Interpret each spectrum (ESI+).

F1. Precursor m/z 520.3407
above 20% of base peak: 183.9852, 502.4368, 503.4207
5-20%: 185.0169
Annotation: Tentative composition C26H51NO7P+. This scan alone may not settle the call. Much of the strong signal is not assigned to this ion. tR 83.2 min. Collision energy 35.

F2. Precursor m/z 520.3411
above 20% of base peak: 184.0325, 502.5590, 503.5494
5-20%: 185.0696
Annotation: Tentative composition C26H51NO7P+. This scan alone may not settle the call. Much of the strong signal is not assigned to this ion. tR 83.3 min. Collision energy 35.

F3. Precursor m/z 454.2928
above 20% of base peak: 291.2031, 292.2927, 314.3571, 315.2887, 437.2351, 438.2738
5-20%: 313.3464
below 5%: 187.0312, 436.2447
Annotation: Tentative composition C21H45NO7P+. This scan alone may not settle the call. tR 83.3 min. Collision energy 35.

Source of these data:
Listed for the study as a whole: Petroselinum crispum, blank sample
Instrument: LTQ-FT (Thermo Fisher Scientific)
This injection: organism: Petroselinum crispum; tissue: shoot; treatment: cultivation shelf grown, 34S labeled; cultivar: Paramount
Title: LC-MS analysis of parsley
Repository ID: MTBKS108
